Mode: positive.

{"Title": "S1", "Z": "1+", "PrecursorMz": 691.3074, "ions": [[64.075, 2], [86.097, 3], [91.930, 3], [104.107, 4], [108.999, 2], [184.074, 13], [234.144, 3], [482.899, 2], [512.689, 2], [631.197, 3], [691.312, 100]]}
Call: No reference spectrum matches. Formula: undetermined. By mass alone: 104.107 C5H14NO+, 86.097 C5H12N+. Commonly read as 104.107 (choline), though other structures fit. Retention 4.9 min.

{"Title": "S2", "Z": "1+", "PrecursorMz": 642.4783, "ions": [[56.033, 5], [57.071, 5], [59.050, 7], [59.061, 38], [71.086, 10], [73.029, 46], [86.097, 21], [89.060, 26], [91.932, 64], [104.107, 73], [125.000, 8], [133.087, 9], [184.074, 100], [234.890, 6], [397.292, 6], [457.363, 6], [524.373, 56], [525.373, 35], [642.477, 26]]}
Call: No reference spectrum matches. Formula: undetermined. By mass alone: 104.107 C5H14NO+, 89.060 C4H9O2+, 86.097 C5H12N+, 73.029 C3H5O2+, 71.086 C5H11+, 59.061 C2H7N2+, 59.050 C3H7O+. Commonly read as 104.107 (choline), 89.060 (polyethylene glycol unit), though other structures fit. Retention 5.0 min.

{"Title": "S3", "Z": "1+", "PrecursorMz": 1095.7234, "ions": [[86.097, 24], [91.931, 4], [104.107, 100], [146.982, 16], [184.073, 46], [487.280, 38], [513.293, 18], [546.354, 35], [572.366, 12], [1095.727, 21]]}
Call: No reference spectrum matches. Formula: undetermined. By mass alone: 104.107 C5H14NO+, 86.097 C5H12N+. Commonly read as 104.107 (choline), though other structures fit. Retention 5.0 min.

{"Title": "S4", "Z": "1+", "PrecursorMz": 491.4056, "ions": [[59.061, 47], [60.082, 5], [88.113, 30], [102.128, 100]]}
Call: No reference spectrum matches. Candidate ion formulas, none certain: C26H55N2O6+ 0.77. Under C26H55N2O6+: assigned ions: 102.128 C6H16N+, 88.113 C5H14N+, 60.082 C3H10N+, 59.061 C2H7N2+. Retention 5.5 min.

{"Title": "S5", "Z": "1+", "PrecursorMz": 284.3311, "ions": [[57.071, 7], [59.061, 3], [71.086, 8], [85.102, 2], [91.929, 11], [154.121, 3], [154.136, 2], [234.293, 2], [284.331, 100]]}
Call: Ion formula C19H42N+; adduct and structure open. Retention 5.5 min.

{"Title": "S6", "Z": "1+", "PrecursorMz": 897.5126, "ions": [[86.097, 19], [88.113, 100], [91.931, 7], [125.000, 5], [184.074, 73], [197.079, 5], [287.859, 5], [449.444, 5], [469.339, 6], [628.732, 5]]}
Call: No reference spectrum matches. Formula: undetermined. By mass alone: 88.113 C5H14N+, 86.097 C5H12N+. Retention 5.5 min.

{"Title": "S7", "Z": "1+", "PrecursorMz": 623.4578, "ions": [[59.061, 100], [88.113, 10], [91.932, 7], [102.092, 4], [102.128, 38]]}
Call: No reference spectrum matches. Candidate ion formulas, none certain: C42H59N2O2+ 0.24. By mass alone: 102.128 C6H16N+, 88.113 C5H14N+, 59.061 C2H7N2+. Retention 5.9 min.

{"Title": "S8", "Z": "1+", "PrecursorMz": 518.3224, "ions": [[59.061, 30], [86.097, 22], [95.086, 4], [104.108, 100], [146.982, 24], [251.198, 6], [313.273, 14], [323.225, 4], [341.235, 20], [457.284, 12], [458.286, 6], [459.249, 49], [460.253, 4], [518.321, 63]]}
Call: A weak lead: LPC 16:0, C24H50NO7P, [M+Na]+. Retention 6.5 min.
Fragment ions: 86.097 C5H12N+; 95.086 C7H11+; 104.108 C5H14NO+; 146.982 C2H5NaO4P+; 251.198 C14H28NaO2+; 313.273 C19H37O3+; 459.249 C21H41NaO7P+ (loss of C3H9N); 518.321 precursor

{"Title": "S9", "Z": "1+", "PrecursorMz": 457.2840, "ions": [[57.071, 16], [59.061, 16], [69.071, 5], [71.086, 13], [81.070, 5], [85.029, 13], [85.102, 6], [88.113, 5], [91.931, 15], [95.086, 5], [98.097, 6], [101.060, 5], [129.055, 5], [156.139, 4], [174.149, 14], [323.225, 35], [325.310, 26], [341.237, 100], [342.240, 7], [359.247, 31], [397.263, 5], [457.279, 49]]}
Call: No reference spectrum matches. Formula: undetermined. By mass alone: 98.097 C6H12N+, 85.102 C6H13+, 85.029 C4H5O2+, 81.070 C6H9+, 71.086 C5H11+, 59.061 C2H7N2+, 57.071 C4H9+. Retention 6.6 min.

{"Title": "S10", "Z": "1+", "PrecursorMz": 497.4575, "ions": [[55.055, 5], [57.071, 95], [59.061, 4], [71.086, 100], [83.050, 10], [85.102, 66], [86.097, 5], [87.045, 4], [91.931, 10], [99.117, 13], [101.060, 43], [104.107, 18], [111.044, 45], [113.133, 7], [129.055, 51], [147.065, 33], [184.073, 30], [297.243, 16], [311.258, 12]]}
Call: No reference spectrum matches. Formula: undetermined. By mass alone: 113.133 C8H17+, 104.107 C5H14NO+, 99.117 C7H15+, 85.102 C6H13+, 71.086 C5H11+, 57.071 C4H9+. Commonly read as 104.107 (choline), though other structures fit. Retention 7.4 min.

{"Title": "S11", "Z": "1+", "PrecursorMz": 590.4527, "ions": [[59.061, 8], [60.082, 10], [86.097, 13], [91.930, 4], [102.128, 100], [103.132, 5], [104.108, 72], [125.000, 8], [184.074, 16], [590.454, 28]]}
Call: Likely the lipid LPC O-24:2 (C32H64NO6P, [M+H]+). Retention 7.4 min.
Fragment ions: 60.082 C3H10N+; 86.097 C5H12N+; 102.128 C6H16N+; 104.108 C5H14NO+; 125.000 C2H6O4P+; 590.454 precursor

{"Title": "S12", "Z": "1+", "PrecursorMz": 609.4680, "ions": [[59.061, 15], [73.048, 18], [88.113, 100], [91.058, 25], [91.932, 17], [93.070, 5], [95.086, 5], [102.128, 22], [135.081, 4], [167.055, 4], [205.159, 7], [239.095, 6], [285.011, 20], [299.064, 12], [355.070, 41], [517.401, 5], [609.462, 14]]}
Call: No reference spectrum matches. Formula: undetermined. By mass alone: 102.128 C6H16N+, 88.113 C5H14N+, 59.061 C2H7N2+. Retention 7.5 min.

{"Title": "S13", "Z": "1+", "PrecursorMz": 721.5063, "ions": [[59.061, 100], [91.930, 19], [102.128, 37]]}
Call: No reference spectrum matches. Formula: undetermined. By mass alone: 102.128 C6H16N+, 59.061 C2H7N2+. Retention 7.5 min.

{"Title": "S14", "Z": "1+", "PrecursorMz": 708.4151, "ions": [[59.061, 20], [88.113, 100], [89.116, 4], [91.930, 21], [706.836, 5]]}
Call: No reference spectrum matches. Formula: undetermined. By mass alone: 88.113 C5H14N+, 59.061 C2H7N2+. Retention 7.5 min.

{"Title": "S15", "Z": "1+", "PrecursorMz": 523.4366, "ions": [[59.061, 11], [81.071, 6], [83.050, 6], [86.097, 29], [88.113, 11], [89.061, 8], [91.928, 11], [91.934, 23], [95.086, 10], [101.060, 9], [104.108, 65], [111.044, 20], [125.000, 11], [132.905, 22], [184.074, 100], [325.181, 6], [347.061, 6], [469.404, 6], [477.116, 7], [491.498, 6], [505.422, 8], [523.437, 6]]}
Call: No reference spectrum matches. Formula: undetermined. By mass alone: 104.108 C5H14NO+, 95.086 C7H11+, 89.061 C4H9O2+, 88.113 C5H14N+, 86.097 C5H12N+, 81.071 C6H9+, 59.061 C2H7N2+. Commonly read as 104.108 (choline), though other structures fit. Retention 7.9 min.

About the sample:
Organism or sample type: Homo sapiens
Acquired on: Q-Exactive
Preparation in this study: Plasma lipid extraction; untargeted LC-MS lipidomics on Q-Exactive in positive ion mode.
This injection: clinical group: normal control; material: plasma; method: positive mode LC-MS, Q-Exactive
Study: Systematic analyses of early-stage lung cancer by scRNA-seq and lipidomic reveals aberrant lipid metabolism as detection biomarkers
